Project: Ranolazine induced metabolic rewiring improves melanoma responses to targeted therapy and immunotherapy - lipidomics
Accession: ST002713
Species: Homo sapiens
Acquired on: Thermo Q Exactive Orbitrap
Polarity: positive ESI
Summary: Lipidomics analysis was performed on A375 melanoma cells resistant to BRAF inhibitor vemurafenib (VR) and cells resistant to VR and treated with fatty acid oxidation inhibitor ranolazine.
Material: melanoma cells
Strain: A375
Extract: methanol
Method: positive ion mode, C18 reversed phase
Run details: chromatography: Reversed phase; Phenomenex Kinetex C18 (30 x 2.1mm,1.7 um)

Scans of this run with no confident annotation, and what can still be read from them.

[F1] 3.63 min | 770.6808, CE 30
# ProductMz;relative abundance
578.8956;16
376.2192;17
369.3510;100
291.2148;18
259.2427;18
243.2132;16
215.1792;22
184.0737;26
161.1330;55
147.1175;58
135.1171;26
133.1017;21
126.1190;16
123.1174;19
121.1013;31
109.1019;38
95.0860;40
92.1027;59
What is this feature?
Composition C53H88NO2+; not identified further. Likely class: Steroids and steroid derivatives.
Peaks: m/z 259.2427 C19H31+ | m/z 161.1330 C12H17+ | m/z 147.1175 C11H15+ | m/z 135.1171 C10H15+ | m/z 133.1017 C10H13+ | m/z 123.1174 C9H15+ | m/z 121.1013 C9H13+ | m/z 109.1019 C8H13+ | m/z 95.0860 C7H11+

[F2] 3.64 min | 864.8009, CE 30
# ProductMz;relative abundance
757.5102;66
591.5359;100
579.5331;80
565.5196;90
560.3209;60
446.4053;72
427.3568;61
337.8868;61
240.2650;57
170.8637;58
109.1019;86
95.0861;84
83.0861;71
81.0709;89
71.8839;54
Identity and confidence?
Tentative composition C54H106NO6+.

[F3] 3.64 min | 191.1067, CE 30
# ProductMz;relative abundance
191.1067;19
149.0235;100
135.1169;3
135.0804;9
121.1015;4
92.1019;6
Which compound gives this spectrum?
Composition C12H15O2+; not identified further. Another ion of the same compound would help confirm this. Much of the strong signal is not assigned to this ion. The spectrum may be mixed.

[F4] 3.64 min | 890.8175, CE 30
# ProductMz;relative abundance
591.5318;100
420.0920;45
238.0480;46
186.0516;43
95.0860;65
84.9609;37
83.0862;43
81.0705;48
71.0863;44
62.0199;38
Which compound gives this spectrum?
Tentative composition C56H108NO6+.

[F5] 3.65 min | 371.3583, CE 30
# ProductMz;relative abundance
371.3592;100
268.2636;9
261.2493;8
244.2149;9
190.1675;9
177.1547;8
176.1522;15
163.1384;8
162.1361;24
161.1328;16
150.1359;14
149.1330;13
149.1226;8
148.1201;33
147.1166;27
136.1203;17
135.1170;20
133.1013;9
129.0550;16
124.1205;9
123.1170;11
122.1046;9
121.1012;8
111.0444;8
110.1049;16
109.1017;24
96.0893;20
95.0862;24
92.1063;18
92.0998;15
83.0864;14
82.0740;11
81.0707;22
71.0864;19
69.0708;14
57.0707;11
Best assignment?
Tentative composition C27H45+. What was isolated is the M+2 isotope of that ion.

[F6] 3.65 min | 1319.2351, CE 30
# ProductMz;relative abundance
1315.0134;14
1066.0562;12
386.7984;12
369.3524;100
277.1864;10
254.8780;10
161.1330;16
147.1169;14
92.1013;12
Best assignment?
Likely the lipid CE 18:1 (C45H78O2, [2M+NH4]+). Another ion of the same compound would help confirm this.
Peaks: m/z 1066.0562 C72H137O4+ | m/z 369.3524 C27H45+ | m/z 161.1330 C12H17+ | m/z 147.1169 C11H15+

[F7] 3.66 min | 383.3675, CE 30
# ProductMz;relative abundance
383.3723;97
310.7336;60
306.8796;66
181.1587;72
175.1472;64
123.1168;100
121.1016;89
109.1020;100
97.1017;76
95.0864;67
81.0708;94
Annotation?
Tentative composition C28H47+. A better scan would help confirm this. The spectrum may be mixed.
Candidates for C28H46 [M+H]+, with the chance of each: 8% CC(C)=CCCC(C)C1CCC2C3=C(CCC21C)C1(C)CCC(C)CC1CC3 | 3% CC=C(C)C=CCC(C)C1CCC2C3CCC4CCCCC4(C)C3CCC12C | 89% not listed
Peaks: m/z 383.3723 C28H47+ (precursor) | m/z 123.1168 C9H15+ | m/z 121.1016 C9H13+ | m/z 109.1020 C8H13+ | m/z 97.1017 C7H13+ | m/z 95.0864 C7H11+ | m/z 81.0708 C6H9+

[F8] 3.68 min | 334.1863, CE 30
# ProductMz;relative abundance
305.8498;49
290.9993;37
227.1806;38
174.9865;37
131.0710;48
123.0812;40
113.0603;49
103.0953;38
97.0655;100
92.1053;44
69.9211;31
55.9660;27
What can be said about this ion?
Composition C15H28NO7+; not identified further. A better scan would help confirm this.

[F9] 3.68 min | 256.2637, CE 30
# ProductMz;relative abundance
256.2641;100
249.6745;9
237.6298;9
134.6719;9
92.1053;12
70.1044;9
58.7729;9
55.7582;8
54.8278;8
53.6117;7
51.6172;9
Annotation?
Composition C16H34NO+; not identified further. A better scan would help confirm this.

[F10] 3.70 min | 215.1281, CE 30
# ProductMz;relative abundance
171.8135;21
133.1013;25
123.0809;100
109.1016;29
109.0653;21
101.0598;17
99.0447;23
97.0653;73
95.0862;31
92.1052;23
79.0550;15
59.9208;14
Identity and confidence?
Ion C11H19O4+, likely [M+H]+ of C11H18O4; structure open. The spectrum may be mixed.
Peaks: m/z 133.1013 C10H13+ | m/z 123.0809 C8H11O+ | m/z 109.1016 C8H13+ | m/z 109.0653 C7H9O+ | m/z 101.0598 C5H9O2+ | m/z 99.0447 C5H7O2+ | m/z 97.0653 C6H9O+ | m/z 95.0862 C7H11+ | m/z 79.0550 C6H7+

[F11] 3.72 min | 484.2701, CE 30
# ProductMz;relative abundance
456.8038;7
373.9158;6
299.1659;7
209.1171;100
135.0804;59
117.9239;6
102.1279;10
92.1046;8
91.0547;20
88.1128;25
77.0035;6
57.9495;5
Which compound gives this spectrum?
Tentative composition C28H38NO6+. Another ion of the same compound would help confirm this.
Peaks: m/z 299.1659 C19H23O3+ | m/z 135.0804 C9H11O+ | m/z 102.1279 C6H16N+ | m/z 91.0547 C7H7+ | m/z 88.1128 C5H14N+

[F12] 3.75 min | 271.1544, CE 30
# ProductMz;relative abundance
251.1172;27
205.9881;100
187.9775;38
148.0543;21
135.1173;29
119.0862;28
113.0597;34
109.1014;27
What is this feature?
Tentative composition C14H23O5+. Another ion of the same compound would help confirm this. Much of the strong signal is not assigned to this ion. The spectrum may be mixed.

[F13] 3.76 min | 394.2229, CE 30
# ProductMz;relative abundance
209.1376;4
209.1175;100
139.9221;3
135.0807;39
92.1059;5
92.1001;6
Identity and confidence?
[M+NH4]+ of C21H28O6; best candidate, uncertain: Bisphenol A bis(2,3-dihydroxypropyl) ether, CC(C)(c1ccc(OCC(O)CO)cc1)c1ccc(OCC(O)CO)cc1. Likely class: Benzene and substituted derivatives.
Candidates for C21H28O6 [M+NH4]+, with the chance of each: 53% Bisphenol A bis(2,3-dihydroxypropyl) ether, CC(C)(c1ccc(OCC(O)CO)cc1)c1ccc(OCC(O)CO)cc1 | 47% not listed
Peaks: m/z 209.1175 C12H17O3+ | m/z 135.0807 C9H11O+

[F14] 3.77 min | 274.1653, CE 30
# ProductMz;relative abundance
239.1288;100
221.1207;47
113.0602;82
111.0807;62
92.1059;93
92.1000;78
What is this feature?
Ion C13H24NO5+, likely [M+NH4]+ of C13H20O5; structure open.
Peaks: m/z 239.1288 C13H19O4+ | m/z 113.0602 C6H9O2+ | m/z 111.0807 C7H11O+

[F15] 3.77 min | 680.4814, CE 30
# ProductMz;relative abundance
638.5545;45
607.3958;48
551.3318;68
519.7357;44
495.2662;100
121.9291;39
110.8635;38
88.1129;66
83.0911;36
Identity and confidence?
Composition C42H67NO4P+; not identified further. Another ion of the same compound would help confirm this.

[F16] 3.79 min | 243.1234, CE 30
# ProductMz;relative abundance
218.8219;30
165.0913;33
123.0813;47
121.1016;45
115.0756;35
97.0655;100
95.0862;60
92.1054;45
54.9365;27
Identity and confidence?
Tentative composition C12H19O5+. The spectrum may be mixed.
Peaks: m/z 165.0913 C10H13O2+ | m/z 123.0813 C8H11O+ | m/z 121.1016 C9H13+ | m/z 115.0756 C6H11O2+ | m/z 97.0655 C6H9O+ | m/z 95.0862 C7H11+
